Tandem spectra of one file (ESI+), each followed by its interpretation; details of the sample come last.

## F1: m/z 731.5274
731.5277[100%] = C38H76NaO11+ (precursor)
59.0496[18%] = C3H7O+
131.0703[11%] = C6H11O3+
89.0597[6%]
81.0700[5%] = C6H9+
95.0857[4%] = C7H11+
133.0861[4%]
121.1010[4%] = C9H13+
87.0441[3%] = C4H7O2+
71.0857[3%] = C5H11+
117.0910[3%] = C6H13O2+
109.1013[2%] = C8H13+
67.0545[2%] = C5H7+
115.0753[2%] = C6H11O2+
135.1168[2%] = C10H15+
93.0698[2%] = C7H9+
91.0542[2%] = C7H7+
105.0698[2%] = C8H9+
107.0855[2%] = C8H11+
133.1010[2%]
69.0702[2%] = C5H9+
119.0855[2%] = C9H11+
Tentatively CCCCCCCCC=CCCCCCCCCOCCOCCOCCOCCOCCOCCOCCOCCOCCOCCO or a related isomer (C38H76O11, [M+Na]+). Likely class: Organooxygen compounds. Another ion of the same compound would help confirm this. (p = 0.56). Retention time: 8.4 min.

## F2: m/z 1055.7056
89.0598[100%] = C4H9O2+
91.0543[55%] = C7H7+
121.1010[52%] = C9H13+
81.0701[51%] = C6H9+
87.0441[47%] = C4H7O2+
93.0701[47%] = C7H9+
95.0856[45%] = C7H11+
67.0548[44%] = C5H7+
145.1009[43%] = C11H13+
133.0858[42%]
133.1010[41%]
105.0698[39%] = C8H9+
131.0852[37%] = C10H11+
79.0543[36%] = C6H7+
119.0853[35%] = C9H11+
1055.6932[29%] = C52H104NaO19+ (precursor)
71.0857[27%] = C5H11+
185.1324[26%] = C14H17+
117.0698[23%] = C9H9+
107.0853[22%] = C8H11+
135.1165[22%] = C10H15+
109.1009[14%] = C8H13+
C52H104NaO19+; most likely C52H104O19 as [M+Na]+. No structure assigned. Another ion of the same compound would help confirm this. (p = 0.81). Retention time: 8.4 min.

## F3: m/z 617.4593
617.4600[100%] = C32H66NaO9+ (precursor)
89.0597[13%]
133.0858[6%]
57.0703[3%] = C4H9+
71.0858[3%] = C5H11+
87.0440[2%] = C4H7O2+
73.0650[2%] = C4H9O+
177.1118[2%]
73.0286[2%] = C3H5O2+
85.1012[2%] = C6H13+
59.0496[1%] = C3H7O+
117.0910[1%] = C6H13O2+
69.0702[1%] = C5H9+
90.0630[1%]
95.0854[1%] = C7H11+
97.1012[1%] = C7H13+
83.0856[1%] = C6H11+
124.0808[1%]
102.0676[1%]
Tentatively CCCCCCCCCCCCCCCCOCCOCCOCCOCCOCCOCCOCCOCCO or a related isomer (C32H66O9, [M+Na]+). Another ion of the same compound would help confirm this. (p = 0.51). Retention time: 8.3 min.

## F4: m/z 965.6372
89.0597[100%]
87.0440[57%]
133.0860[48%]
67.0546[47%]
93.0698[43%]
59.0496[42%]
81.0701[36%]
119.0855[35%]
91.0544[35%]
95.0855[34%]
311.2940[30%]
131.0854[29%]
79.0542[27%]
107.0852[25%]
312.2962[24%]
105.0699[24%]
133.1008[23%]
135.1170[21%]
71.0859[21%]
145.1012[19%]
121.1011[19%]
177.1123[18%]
By mass alone: 145.1012 C11H13+, 135.1170 C10H15+, 131.0854 C10H11+, 121.1011 C9H13+, 119.0855 C9H11+, 107.0852 C8H11+, 105.0699 C8H9+, 95.0855 C7H11+, 93.0698 C7H9+, 91.0544 C7H7+, 89.0597 C4H9O2+, 87.0440 C4H7O2+, 81.0701 C6H9+, 79.0542 C6H7+, 71.0859 C5H11+, 67.0546 C5H7+, 59.0496 C3H7O+. No formula scored well. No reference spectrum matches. Retention time: 8.3 min.

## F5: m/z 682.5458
89.0597[100%]
133.0858[52%]
97.1011[22%] = C7H13+
83.0856[20%] = C6H11+
69.0702[18%] = C5H9+
177.1120[15%]
111.1168[12%] = C8H15+
95.0855[11%] = C7H11+
81.0700[10%] = C6H9+
57.0703[10%] = C4H9+
109.1012[7%] = C8H13+
87.0441[7%] = C4H7O2+
71.0858[7%] = C5H11+
55.0547[7%] = C4H7+
73.0650[6%] = C4H9O+
117.0909[6%] = C6H13O2+
67.0546[5%] = C5H7+
85.1012[4%] = C6H13+
125.1325[4%] = C9H17+
123.1168[3%]
447.3460[3%]
131.0701[2%]
Tentatively CCCCCCCCC=CCCCCCCCCOCCOCCOCCOCCOCCOCCOCCOCCOCCO or a related isomer (C36H72O10, [M+NH4]+). Likely class: Organooxygen compounds. (p = 0.59). Retention time: 8.4 min.
Ranked candidates for C36H72O10 [M+NH4]+: CCCCCCCCC=CCCCCCCCCOCCOCCOCCOCCOCCOCCOCCOCCOCCO 0.59; none of these 0.41

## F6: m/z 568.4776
89.0597[100%]
133.0858[46%]
71.0858[25%] = C5H11+
57.0703[23%] = C4H9+
85.1012[20%] = C6H13+
177.1120[12%]
97.1012[7%] = C7H13+
73.0650[6%] = C4H9O+
83.0856[5%] = C6H11+
327.2010[4%] = C14H31O8+
117.0909[4%] = C6H13O2+
87.0441[4%]
69.0702[4%]
111.1168[4%]
447.3468[3%]
551.4515[3%]
313.3092[3%]
99.1167[2%]
107.0702[2%]
221.1384[2%]
357.3365[2%]
90.0629[2%]
Tentatively CCCCCCCCCCCCCCCCOCCOCCOCCOCCOCCOCCOCCO or a related isomer (C30H62O8, [M+NH4]+). Likely class: Organooxygen compounds. (p = 0.66). Retention time: 8.3 min.
Ranked candidates for C30H62O8 [M+NH4]+: CCCCCCCCCCCCCCCCOCCOCCOCCOCCOCCOCCOCCO 0.66; none of these 0.34

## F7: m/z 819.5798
819.5804[100%] = C42H84NaO13+ (precursor)
89.0598[21%] = C4H9O2+
133.0859[12%]
87.0441[10%] = C4H7O2+
81.0701[6%] = C6H9+
93.0697[6%] = C7H9+
95.0855[6%] = C7H11+
121.1013[5%] = C9H13+
71.0859[5%] = C5H11+
107.0857[5%] = C8H11+
105.0701[5%] = C8H9+
67.0547[5%] = C5H7+
131.0857[5%] = C10H11+
59.0497[4%] = C3H7O+
79.0545[4%] = C6H7+
57.0704[4%] = C4H9+
119.0855[3%] = C9H11+
117.0909[3%] = C6H13O2+
135.1167[3%] = C10H15+
71.0496[2%] = C4H7O+
133.1010[2%]
109.1014[2%] = C8H13+
C42H84NaO13+; most likely C42H84O13 as [M+Na]+. No structure assigned. Likely class: Organooxygen compounds. Another ion of the same compound would help confirm this. (p = 0.90). Retention time: 8.3 min.

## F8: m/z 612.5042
89.0597[100%]
133.0858[49%]
71.0858[26%] = C5H11+
57.0703[24%] = C4H9+
85.1012[19%] = C6H13+
177.1120[13%]
97.1011[7%] = C7H13+
73.0650[7%] = C4H9O+
87.0441[5%] = C4H7O2+
117.0909[5%] = C6H13O2+
83.0856[5%] = C6H11+
69.0701[4%]
111.1167[4%]
313.3091[3%]
447.3464[3%]
371.2275[2%]
99.1167[2%]
107.0702[2%]
595.4771[2%]
221.1382[2%]
90.0629[2%]
131.0702[2%]
Tentatively CCCCCCCCCCCCOCCOCCOCCOCCOCCOCCOCCOCCOCCCC or a related isomer (C32H66O9, [M+NH4]+). Likely class: Organooxygen compounds. (p = 0.64). Retention time: 8.3 min.
Ranked candidates for C32H66O9 [M+NH4]+: CCCCCCCCCCCCOCCOCCOCCOCCOCCOCCOCCOCCOCCCC 0.64; CCCCCCCCCCCCCCCCOCCOCCOCCOCCOCCOCCOCCOCCO 0.04; none of these 0.32

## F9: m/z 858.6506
89.0597[100%] = C4H9O2+
133.0859[53%]
97.1011[22%] = C7H13+
83.0856[19%] = C6H11+
69.0702[19%] = C5H9+
177.1120[15%] = C8H17O4+
87.0441[15%] = C4H7O2+
95.0855[11%] = C7H11+
111.1168[11%] = C8H15+
81.0700[11%] = C6H9+
57.0703[10%] = C4H9+
117.0909[9%] = C6H13O2+
73.0650[9%] = C4H9O+
55.0547[8%] = C4H7+
71.0858[7%] = C5H11+
109.1011[7%] = C8H13+
67.0545[6%] = C5H7+
447.3470[4%] = C28H47O4+
85.1013[4%] = C6H13+
131.0702[3%]
123.1167[3%]
125.1324[3%]
C44H92NO14+; most likely C44H88O14 as [M+NH4]+. No structure assigned. (p = 0.90). Retention time: 8.3 min.
Ranked candidates for C44H88O14 [M+NH4]+: CCCCCCCCC=CCCCCCCCCOCCOCCOCCOCCOCCOCCOCCOCCOCCOCCOCCOCCOCCO (in silico) 0.14; none of these 0.86

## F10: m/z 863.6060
863.6067[100%] = C44H88NaO14+ (precursor)
89.0597[45%] = C4H9O2+
87.0442[19%] = C4H7O2+
81.0700[18%] = C6H9+
95.0856[18%] = C7H11+
133.0859[17%]
67.0546[15%] = C5H7+
121.1012[14%] = C9H13+
71.0858[13%] = C5H11+
93.0699[13%] = C7H9+
105.0696[11%] = C8H9+
145.1012[10%] = C11H13+
91.0544[10%] = C7H7+
131.0855[10%] = C10H11+
107.0856[9%] = C8H11+
79.0545[8%] = C6H7+
133.1015[8%]
57.0704[8%] = C4H9+
159.1171[8%] = C12H15+
119.0856[8%] = C9H11+
69.0703[8%] = C5H9+
161.1329[7%] = C12H17+
C44H88NaO14+; most likely C44H88O14 as [M+Na]+. No structure assigned. Another ion of the same compound would help confirm this. (p = 0.83). Retention time: 8.3 min.

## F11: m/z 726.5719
89.0597[100%]
133.0858[58%]
97.1011[22%] = C7H13+
83.0856[19%] = C6H11+
69.0702[17%] = C5H9+
177.1120[16%]
111.1168[12%] = C8H15+
95.0855[11%] = C7H11+
81.0700[11%] = C6H9+
87.0441[11%] = C4H7O2+
57.0703[10%] = C4H9+
71.0858[9%] = C5H11+
109.1012[8%] = C8H13+
117.0909[7%] = C6H13O2+
73.0650[7%] = C4H9O+
55.0547[7%] = C4H7+
67.0546[6%] = C5H7+
85.1013[5%] = C6H13+
447.3466[5%]
131.0703[4%] = C6H11O3+
123.1166[4%] = C9H15+
125.1323[3%]
Tentatively CCCCCCCCC=CCCCCCCCCOCCOCCOCCOCCOCCOCCOCCOCCOCCOCCO or a related isomer (C38H76O11, [M+NH4]+). Likely class: Organooxygen compounds. (p = 0.63). Retention time: 8.4 min.
Ranked candidates for C38H76O11 [M+NH4]+: CCCCCCCCC=CCCCCCCCCOCCOCCOCCOCCOCCOCCOCCOCCOCCOCCO 0.63; none of these 0.37

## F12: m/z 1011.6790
89.0597[100%] = C4H9O2+
1011.6809[93%] = C50H100NaO18+ (precursor)
81.0700[67%] = C6H9+
95.0855[64%] = C7H11+
67.0545[56%] = C5H7+
93.0698[54%] = C7H9+
133.0856[52%]
91.0542[51%] = C7H7+
79.0543[45%] = C6H7+
87.0442[45%] = C4H7O2+
105.0699[43%] = C8H9+
107.0855[42%] = C8H11+
119.0854[41%] = C9H11+
312.2970[41%]
131.0854[35%] = C10H11+
145.1013[33%] = C11H13+
109.1011[33%] = C8H13+
121.1008[29%] = C9H13+
133.1011[26%]
71.0857[24%] = C5H11+
159.1170[24%] = C12H15+
311.2950[22%] = C20H39O2+
C50H100NaO18+; most likely C50H100O18 as [M+Na]+. No structure assigned. Another ion of the same compound would help confirm this. (p = 0.81). Retention time: 8.4 min.

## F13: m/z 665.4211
665.4235[100%] = C35H62NaO10+ (precursor)
95.0854[46%] = C7H11+
89.0597[43%]
605.4014[43%] = C33H58NaO8+ (loss of C2H4O2)
545.3803[41%] = C31H54NaO6+
81.0700[38%] = C6H9+
485.3600[36%] = C29H50NaO4+
109.1012[27%] = C8H13+
133.0858[23%]
67.0545[22%] = C5H7+
121.1010[20%] = C9H13+
69.0702[18%] = C5H9+
83.0855[15%] = C6H11+
135.1166[15%] = C10H15+
123.1167[14%] = C9H15+
93.0698[14%] = C7H9+
97.1012[13%] = C7H13+
59.0495[12%] = C3H7O+
425.3393[11%] = C27H46NaO2+
107.0854[11%] = C8H11+
149.1324[10%] = C11H17+
87.0442[10%] = C4H7O2+
Best ion formula, uncertain: C35H62NaO10+. (p = 0.77). Retention time: 8.4 min.

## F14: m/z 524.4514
89.0597[100%]
133.0858[48%]
71.0858[24%] = C5H11+
57.0703[23%] = C4H9+
85.1012[18%] = C6H13+
177.1120[13%]
283.1746[10%] = C12H27O7+
507.4253[8%] = C28H59O7+ (loss of NH3)
97.1012[6%] = C7H13+
73.0650[5%] = C4H9O+
313.3091[4%]
83.0856[4%]
69.0701[4%]
111.1168[3%]
117.0910[3%]
447.3468[3%]
87.0441[2%]
99.1168[2%]
107.0704[2%]
239.1489[2%]
90.0631[2%]
195.1232[1%]
Tentatively CCCCCCCCCCCCCCCCOCCOCCOCCOCCOCCOCCO or a related isomer (C28H58O7, [M+NH4]+). Likely class: Organooxygen compounds. (p = 0.66). Retention time: 8.4 min.
Ranked candidates for C28H58O7 [M+NH4]+: CCCCCCCCCCCCCCCCOCCOCCOCCOCCOCCOCCO 0.66; none of these 0.34

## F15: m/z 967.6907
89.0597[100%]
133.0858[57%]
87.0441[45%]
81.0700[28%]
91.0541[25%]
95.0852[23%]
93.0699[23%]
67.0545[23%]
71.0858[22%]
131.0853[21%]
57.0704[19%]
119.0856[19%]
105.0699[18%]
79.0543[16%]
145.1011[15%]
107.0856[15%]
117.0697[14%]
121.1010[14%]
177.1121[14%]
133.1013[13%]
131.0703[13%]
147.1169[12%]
By mass alone: 147.1169 C11H15+, 145.1011 C11H13+, 131.0853 C10H11+, 131.0703 C6H11O3+, 121.1010 C9H13+, 119.0856 C9H11+, 117.0697 C9H9+, 107.0856 C8H11+, 105.0699 C8H9+, 95.0852 C7H11+, 93.0699 C7H9+, 91.0541 C7H7+, 89.0597 C4H9O2+, 87.0441 C4H7O2+, 81.0700 C6H9+, 79.0543 C6H7+, 71.0858 C5H11+, 67.0545 C5H7+, 57.0704 C4H9+. No formula scored well. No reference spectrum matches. Retention time: 8.3 min.

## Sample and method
Species: Homo sapiens
Instrument: Q Exactive
Study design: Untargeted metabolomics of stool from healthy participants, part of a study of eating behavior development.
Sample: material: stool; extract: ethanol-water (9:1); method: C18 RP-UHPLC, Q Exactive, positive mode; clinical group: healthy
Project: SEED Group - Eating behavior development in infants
Keywords: Metabolomics
